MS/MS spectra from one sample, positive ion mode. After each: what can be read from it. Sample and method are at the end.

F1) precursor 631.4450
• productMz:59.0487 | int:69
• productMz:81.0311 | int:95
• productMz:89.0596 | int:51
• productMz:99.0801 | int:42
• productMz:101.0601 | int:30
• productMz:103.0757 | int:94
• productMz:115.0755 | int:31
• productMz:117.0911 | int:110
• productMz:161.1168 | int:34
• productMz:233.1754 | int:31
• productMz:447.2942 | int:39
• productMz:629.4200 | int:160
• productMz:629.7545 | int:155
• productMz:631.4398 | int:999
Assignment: Fragments with one fitting formula: 89.0596 C4H9O2+, 59.0487 C3H7O+. Possible markers: 89.0596 (polyethylene glycol unit). No confident formula. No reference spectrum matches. Elutes at 3031 s.

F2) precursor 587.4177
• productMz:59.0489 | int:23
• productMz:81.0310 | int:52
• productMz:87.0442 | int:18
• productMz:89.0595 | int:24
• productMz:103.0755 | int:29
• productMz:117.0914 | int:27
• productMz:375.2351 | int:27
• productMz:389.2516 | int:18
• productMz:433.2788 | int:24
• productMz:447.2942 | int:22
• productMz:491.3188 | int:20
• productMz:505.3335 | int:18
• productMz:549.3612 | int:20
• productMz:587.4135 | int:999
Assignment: Fragments with one fitting formula: 89.0595 C4H9O2+, 87.0442 C4H7O2+, 59.0489 C3H7O+. Possible markers: 89.0595 (polyethylene glycol unit). No confident formula. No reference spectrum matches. Elutes at 3032 s.

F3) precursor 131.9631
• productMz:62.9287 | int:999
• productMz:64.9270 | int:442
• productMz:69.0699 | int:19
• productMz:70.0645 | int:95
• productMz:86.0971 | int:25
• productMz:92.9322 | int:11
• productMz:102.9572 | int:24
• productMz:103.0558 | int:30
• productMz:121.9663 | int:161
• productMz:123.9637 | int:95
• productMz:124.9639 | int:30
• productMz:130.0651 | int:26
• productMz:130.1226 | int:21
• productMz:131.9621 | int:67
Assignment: Reads as inorganic or metal-containing ion. (p = 0.80). Elutes at 3037 s.

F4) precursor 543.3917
• productMz:89.0594 | int:11
• productMz:101.0719 | int:7
• productMz:117.0904 | int:7 | ion:C6H13O2+
• productMz:133.0863 | int:6
• productMz:541.3755 | int:10
• productMz:543.3875 | int:999 | ion:C28H56NaO8+ precursor
Assignment: Best ion formula, uncertain: C28H56NaO8+. (p = 0.51). Elutes at 3038 s.
Structure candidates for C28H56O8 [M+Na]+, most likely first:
- CCCCCCCCCCCCCCCCOCCOCCOCCOCCOCCOCC(=O)O: 15%
- not listed: 85%

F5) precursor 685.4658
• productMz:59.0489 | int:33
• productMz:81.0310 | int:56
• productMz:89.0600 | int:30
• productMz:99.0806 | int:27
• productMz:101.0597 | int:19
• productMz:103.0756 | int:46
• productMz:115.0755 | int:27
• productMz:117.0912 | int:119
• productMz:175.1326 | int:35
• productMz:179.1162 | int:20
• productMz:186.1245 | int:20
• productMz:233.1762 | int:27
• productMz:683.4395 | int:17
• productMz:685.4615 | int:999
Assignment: Fragments with one fitting formula: 89.0600 C4H9O2+, 59.0489 C3H7O+. Possible markers: 89.0600 (polyethylene glycol unit). No confident formula. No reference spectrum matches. Elutes at 3043 s.

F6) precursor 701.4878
• productMz:59.0493 | int:43 | ion:C3H7O+
• productMz:81.0310 | int:114 | ion:C3H6NaO+
• productMz:87.0440 | int:41 | ion:C4H7O2+
• productMz:89.0596 | int:65 | ion:C4H9O2+
• productMz:103.0753 | int:79 | ion:C5H11O2+
• productMz:117.0912 | int:124 | ion:C6H13O2+
• productMz:389.2502 | int:47 | ion:C18H38NaO7+
• productMz:447.2928 | int:68
• productMz:491.3190 | int:44
• productMz:505.3356 | int:67
• productMz:549.3607 | int:44
• productMz:563.3773 | int:53
• productMz:679.4594 | int:41
• productMz:701.4822 | int:999 | ion:C36H70NaO11+ precursor
Assignment: Ion C36H70NaO11+, likely [M+Na]+ of C36H70O11; structure open. This ion alone may not settle the call. (p = 0.77). Elutes at 3052 s.

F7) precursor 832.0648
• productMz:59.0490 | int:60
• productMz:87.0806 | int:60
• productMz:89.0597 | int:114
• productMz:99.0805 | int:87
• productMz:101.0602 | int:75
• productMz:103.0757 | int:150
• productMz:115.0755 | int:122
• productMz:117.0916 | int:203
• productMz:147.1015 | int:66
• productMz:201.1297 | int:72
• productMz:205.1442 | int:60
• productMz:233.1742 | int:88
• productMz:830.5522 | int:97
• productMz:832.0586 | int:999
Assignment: Fragments with one fitting formula: 117.0916 C6H13O2+, 101.0602 C5H9O2+, 89.0597 C4H9O2+, 59.0490 C3H7O+. Possible markers: 89.0597 (polyethylene glycol unit). No confident formula. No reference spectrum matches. Elutes at 3059 s.

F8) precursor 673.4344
• productMz:59.0494 | int:77 | ion:C3H7O+
• productMz:81.0312 | int:118
• productMz:89.0595 | int:71
• productMz:99.0801 | int:80 | ion:C6H11O+
• productMz:103.0751 | int:108 | ion:C5H11O2+
• productMz:117.0912 | int:161 | ion:C6H13O2+
• productMz:375.2365 | int:72 | ion:C19H35O7+
• productMz:389.2521 | int:74 | ion:C20H37O7+
• productMz:433.2785 | int:84 | ion:C22H41O8+
• productMz:447.2926 | int:82 | ion:C23H43O8+
• productMz:491.3182 | int:55 | ion:C25H47O9+ (loss of C9H19KO)
• productMz:505.3344 | int:87 | ion:C26H49O9+ (loss of C8H17KO)
• productMz:607.4018 | int:62 | ion:C33H60KO7+ (loss of CH6O3)
• productMz:673.4296 | int:999 | ion:C34H66KO10+ precursor
Assignment: Best ion formula, uncertain: C34H66KO10+. This ion alone may not settle the call. (p = 0.52). Elutes at 3059 s.

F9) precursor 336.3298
• productMz:67.0549 | int:214 | ion:C5H7+
• productMz:69.0700 | int:351 | ion:C5H9+
• productMz:72.0812 | int:169 | ion:C4H10N+
• productMz:79.0541 | int:165 | ion:C6H7+
• productMz:81.0692 | int:523 | ion:C6H9+
• productMz:83.0842 | int:386
• productMz:95.0853 | int:999 | ion:C7H11+
• productMz:97.1020 | int:340 | ion:C7H13+
• productMz:109.1015 | int:343 | ion:C8H13+
• productMz:111.1172 | int:260 | ion:C8H15+
• productMz:114.0909 | int:280 | ion:C6H12NO+
• productMz:123.1174 | int:245 | ion:C9H15+
• productMz:221.2254 | int:191 | ion:C16H29+ (loss of C6H13NO)
• productMz:245.2248 | int:449
Assignment: Best ion formula, uncertain: C22H42NO+. (p = 0.58). Elutes at 3073 s.

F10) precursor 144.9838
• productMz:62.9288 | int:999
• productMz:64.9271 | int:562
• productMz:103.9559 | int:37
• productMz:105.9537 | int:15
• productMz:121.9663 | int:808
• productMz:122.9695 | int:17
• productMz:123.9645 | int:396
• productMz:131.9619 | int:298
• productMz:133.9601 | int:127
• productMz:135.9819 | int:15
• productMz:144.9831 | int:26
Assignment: Reads as inorganic or metal-containing ion. (p = 0.80). Elutes at 3087 s.

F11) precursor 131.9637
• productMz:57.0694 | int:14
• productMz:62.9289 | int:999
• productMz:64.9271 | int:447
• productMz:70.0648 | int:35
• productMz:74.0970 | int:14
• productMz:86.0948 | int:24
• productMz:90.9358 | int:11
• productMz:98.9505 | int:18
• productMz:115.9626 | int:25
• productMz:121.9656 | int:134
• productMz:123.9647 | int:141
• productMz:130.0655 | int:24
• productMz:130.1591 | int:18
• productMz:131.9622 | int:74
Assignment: Reads as inorganic or metal-containing ion. (p = 0.80). Elutes at 3094 s.

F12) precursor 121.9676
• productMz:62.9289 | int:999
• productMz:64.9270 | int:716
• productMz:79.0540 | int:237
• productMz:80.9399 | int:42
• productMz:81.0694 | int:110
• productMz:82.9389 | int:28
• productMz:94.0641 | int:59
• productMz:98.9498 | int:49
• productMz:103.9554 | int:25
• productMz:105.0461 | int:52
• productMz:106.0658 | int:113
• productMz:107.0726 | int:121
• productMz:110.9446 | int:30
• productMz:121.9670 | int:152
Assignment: Reads as inorganic or metal-containing ion. This scan alone may not settle the call. (p = 0.76). Elutes at 3094 s.

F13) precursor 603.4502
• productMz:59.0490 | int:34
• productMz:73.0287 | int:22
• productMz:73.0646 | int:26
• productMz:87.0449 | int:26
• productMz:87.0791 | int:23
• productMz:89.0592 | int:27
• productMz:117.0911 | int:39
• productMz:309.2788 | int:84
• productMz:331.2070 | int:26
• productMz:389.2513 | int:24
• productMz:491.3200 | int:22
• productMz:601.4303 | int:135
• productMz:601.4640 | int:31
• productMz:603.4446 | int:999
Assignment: Fragments with one fitting formula: 89.0592 C4H9O2+, 87.0449 C4H7O2+, 73.0287 C3H5O2+, 59.0490 C3H7O+. Possible markers: 89.0592 (polyethylene glycol unit). No confident formula. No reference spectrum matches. Elutes at 3097 s.

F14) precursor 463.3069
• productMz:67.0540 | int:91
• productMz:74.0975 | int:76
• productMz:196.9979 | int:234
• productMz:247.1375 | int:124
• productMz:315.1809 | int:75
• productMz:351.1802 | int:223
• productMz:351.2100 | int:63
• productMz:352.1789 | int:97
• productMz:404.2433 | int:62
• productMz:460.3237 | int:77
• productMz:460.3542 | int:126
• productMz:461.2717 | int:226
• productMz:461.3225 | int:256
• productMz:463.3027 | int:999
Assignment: Fragments with one fitting formula: 74.0975 C4H12N+, 67.0540 C5H7+. No confident formula. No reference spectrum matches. Elutes at 3097 s.

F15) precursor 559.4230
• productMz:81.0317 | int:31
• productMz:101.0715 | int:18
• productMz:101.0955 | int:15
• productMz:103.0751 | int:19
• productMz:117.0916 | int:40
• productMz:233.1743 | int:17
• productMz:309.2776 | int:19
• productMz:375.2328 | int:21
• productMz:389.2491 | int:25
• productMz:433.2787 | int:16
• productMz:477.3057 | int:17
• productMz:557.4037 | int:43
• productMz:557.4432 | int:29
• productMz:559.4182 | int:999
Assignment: Fragments with one fitting formula: 117.0916 C6H13O2+, 101.0715 C4H9N2O+. No confident formula. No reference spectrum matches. Elutes at 3099 s.

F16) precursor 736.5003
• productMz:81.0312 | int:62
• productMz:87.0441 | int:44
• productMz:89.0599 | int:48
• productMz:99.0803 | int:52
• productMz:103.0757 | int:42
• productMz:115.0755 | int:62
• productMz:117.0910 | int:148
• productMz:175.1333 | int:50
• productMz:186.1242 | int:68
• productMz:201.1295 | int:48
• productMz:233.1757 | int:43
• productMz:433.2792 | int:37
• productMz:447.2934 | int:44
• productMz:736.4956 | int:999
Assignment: Fragments with one fitting formula: 89.0599 C4H9O2+, 87.0441 C4H7O2+. Possible markers: 89.0599 (polyethylene glycol unit). No confident formula. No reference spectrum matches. Elutes at 3102 s.

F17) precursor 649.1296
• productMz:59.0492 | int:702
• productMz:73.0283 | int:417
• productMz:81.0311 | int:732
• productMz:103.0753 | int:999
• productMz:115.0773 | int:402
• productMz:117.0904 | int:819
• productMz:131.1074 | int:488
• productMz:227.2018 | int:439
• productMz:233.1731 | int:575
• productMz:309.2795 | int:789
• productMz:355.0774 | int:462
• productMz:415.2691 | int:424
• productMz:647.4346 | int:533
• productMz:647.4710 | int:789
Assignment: Fragments with one fitting formula: 131.1074 C7H15O2+, 73.0283 C3H5O2+, 59.0492 C3H7O+. No confident formula. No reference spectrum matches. Elutes at 3131 s.

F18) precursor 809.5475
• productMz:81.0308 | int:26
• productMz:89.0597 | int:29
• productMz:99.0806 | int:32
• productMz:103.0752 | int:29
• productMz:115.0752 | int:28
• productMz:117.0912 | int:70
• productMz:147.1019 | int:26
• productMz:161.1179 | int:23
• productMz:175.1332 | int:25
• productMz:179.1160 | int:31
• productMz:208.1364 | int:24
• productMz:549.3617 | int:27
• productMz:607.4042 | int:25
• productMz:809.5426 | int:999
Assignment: Fragments with one fitting formula: 161.1179 C8H17O3+, 89.0597 C4H9O2+. Possible markers: 89.0597 (polyethylene glycol unit). No confident formula. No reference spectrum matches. Elutes at 3135 s.

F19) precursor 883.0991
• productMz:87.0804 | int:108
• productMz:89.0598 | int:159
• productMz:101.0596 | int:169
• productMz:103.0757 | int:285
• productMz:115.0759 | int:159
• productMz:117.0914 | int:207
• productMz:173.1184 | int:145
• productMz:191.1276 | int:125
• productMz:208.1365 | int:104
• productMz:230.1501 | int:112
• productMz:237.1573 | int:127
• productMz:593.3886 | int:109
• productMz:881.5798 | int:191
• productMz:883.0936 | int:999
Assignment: Fragments with one fitting formula: 115.0759 C6H11O2+, 89.0598 C4H9O2+. Possible markers: 89.0598 (polyethylene glycol unit). No confident formula. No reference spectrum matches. Elutes at 3143 s.

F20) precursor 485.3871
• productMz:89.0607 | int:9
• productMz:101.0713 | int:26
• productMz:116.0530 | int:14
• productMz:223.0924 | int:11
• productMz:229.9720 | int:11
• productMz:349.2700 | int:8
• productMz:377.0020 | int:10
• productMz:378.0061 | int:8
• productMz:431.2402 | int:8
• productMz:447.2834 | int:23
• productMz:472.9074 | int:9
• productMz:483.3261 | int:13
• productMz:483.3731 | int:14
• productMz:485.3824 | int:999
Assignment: Fragments with one fitting formula: 101.0713 C4H9N2O+, 89.0607 C4H9O2+. Possible markers: 89.0607 (polyethylene glycol unit). No confident formula. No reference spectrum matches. Elutes at 3147 s.

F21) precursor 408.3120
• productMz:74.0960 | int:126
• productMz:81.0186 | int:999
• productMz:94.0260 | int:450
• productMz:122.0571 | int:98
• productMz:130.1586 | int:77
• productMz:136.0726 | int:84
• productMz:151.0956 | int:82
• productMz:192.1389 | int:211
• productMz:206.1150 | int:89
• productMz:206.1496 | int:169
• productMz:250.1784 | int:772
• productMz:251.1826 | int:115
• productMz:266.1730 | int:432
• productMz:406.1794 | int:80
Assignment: Fragments with one fitting formula: 130.1586 C8H20N+, 74.0960 C4H12N+. No confident formula. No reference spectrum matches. Elutes at 3149 s.

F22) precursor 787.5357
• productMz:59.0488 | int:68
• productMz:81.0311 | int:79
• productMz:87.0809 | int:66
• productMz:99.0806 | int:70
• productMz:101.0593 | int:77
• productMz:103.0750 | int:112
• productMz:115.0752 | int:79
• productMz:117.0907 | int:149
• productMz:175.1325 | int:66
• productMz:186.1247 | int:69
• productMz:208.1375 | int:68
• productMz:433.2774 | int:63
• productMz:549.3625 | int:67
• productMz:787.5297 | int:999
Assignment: Fragments with one fitting formula: 59.0488 C3H7O+. No confident formula. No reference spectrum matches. Elutes at 3171 s.

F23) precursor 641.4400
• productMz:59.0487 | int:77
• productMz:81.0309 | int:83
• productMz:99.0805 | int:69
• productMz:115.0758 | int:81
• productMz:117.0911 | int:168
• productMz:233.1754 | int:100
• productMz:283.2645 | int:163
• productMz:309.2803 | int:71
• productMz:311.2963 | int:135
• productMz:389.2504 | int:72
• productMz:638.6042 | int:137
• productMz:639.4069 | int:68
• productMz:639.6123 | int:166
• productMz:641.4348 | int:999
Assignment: Fragments with one fitting formula: 59.0487 C3H7O+. No confident formula. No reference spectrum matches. Elutes at 3177 s.

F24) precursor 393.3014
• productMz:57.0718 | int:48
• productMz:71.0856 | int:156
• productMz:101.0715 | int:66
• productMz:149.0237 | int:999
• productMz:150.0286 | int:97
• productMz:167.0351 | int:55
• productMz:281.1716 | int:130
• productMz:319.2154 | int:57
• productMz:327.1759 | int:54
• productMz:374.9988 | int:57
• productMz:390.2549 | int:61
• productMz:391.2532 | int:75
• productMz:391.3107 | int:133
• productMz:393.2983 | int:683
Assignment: The ion is C22H42NaO4+. This scan alone may not settle the call. Elutes at 3185 s.

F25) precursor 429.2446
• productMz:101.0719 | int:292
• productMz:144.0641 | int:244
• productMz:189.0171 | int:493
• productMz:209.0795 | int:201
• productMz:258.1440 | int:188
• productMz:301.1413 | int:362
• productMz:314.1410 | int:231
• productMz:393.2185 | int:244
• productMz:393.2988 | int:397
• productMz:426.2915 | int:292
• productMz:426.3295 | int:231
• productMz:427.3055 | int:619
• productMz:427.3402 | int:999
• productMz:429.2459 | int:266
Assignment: Neutral losses: 2 H2O to 393.2185. Fragments with one fitting formula: 101.0719 C4H9N2O+. No confident formula. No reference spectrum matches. Elutes at 3189 s.

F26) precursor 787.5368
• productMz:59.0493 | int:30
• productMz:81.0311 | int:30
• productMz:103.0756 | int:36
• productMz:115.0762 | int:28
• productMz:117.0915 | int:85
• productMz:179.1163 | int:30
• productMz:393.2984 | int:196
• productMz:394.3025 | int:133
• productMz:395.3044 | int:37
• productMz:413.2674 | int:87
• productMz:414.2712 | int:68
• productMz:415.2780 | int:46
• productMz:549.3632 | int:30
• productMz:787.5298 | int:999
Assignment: Fragments with one fitting formula: 117.0915 C6H13O2+, 115.0762 C6H11O2+, 59.0493 C3H7O+. No confident formula. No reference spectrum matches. Elutes at 3193 s.

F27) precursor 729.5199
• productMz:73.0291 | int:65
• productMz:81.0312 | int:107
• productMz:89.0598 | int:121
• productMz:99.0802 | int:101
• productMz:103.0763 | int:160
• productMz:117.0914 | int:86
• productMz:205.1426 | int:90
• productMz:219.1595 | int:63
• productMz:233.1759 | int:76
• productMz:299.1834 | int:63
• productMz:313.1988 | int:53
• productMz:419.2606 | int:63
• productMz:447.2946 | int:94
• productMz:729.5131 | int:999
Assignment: Fragments with one fitting formula: 103.0763 C5H11O2+, 89.0598 C4H9O2+, 73.0291 C3H5O2+. Possible markers: 89.0598 (polyethylene glycol unit). No confident formula. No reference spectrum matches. Elutes at 3222 s.

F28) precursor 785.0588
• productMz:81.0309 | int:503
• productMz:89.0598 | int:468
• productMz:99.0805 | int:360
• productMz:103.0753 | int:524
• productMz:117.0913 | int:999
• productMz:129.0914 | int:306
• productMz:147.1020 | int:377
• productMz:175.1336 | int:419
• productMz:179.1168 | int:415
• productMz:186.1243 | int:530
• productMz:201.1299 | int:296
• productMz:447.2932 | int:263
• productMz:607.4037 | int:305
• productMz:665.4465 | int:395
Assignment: Fragments with one fitting formula: 89.0598 C4H9O2+. Possible markers: 89.0598 (polyethylene glycol unit). No confident formula. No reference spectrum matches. Elutes at 3228 s.

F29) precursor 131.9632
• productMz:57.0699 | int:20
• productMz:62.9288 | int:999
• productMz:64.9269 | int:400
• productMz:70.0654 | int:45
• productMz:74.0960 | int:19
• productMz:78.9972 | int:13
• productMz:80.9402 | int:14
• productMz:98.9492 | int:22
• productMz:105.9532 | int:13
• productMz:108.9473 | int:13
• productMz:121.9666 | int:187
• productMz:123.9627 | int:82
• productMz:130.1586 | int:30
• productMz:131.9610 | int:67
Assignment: Reads as inorganic or metal-containing ion. (p = 0.80). Elutes at 3228 s.

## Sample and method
Organism or sample type: Nocardia
Mass spectrometer: maXis
Preparation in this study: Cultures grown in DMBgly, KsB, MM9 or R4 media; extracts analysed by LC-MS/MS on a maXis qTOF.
Study design: Paired omics dataset of Pseudomonas, Streptomyces and Nocardia strains grown in different media, with medium controls and blanks. Metabolites were profiled by LC-MS for molecular networking.
Sample metadata: strain: IFM0406; medium: MM9
Project: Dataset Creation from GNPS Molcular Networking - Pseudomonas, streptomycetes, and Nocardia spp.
